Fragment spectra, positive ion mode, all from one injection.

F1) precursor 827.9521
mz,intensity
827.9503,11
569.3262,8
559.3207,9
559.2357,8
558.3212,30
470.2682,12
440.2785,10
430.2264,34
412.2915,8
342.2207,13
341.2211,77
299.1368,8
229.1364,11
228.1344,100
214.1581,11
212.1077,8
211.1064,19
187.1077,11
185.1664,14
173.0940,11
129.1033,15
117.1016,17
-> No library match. Formula: undetermined. Fragments with one fitting formula: 129.1033 C6H13N2O+, 117.1016 C5H13N2O+. Observed at 3.5 min.

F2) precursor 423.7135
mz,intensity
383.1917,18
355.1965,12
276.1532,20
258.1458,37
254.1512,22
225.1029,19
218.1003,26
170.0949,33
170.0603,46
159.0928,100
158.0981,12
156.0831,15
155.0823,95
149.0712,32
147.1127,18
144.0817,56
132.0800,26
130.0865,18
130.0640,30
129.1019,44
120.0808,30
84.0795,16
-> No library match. Formula: undetermined. Fragments with one fitting formula: 147.1127 C6H15N2O2+, 144.0817 C10H10N+, 120.0808 C8H10N+. Often a marker: 120.0808 (phenylalanine immonium); isomers are possible. Observed at 3.0 min.

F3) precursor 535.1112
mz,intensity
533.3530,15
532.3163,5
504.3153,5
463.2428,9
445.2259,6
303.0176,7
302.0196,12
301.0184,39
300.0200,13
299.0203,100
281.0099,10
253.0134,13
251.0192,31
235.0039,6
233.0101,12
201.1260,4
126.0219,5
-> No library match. Formula: undetermined. Observed at 5.0 min.

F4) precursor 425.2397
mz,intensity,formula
306.0823,4,
285.1968,15,C18H25N2O+
267.1828,9,C13H23N4O2+
238.1554,4,C12H20N3O2+
233.1292,4,
215.1263,4,
214.1207,72,
213.1239,56,C10H17N2O3+
212.1078,4,C14H14NO+
211.1409,4,C6H19N4O4+
183.1491,6,C10H19N2O+
157.0976,83,C7H13N2O2+
141.1038,4,
129.1025,100,C6H13N2O+
120.0828,5,
116.0711,41,C5H10NO2+
110.0703,16,
86.0960,4,C5H12N+
72.0795,24,
70.0639,25,
-> Ion formula probably C20H33N4O6+. (p = 0.59). Observed at 2.6 min.

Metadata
Organism: Acinonyx jubatus
MS platform: maXis
Study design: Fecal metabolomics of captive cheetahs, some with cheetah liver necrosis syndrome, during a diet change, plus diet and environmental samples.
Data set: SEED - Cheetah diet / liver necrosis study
Tags: cheetah, liver, diet, food, fecal
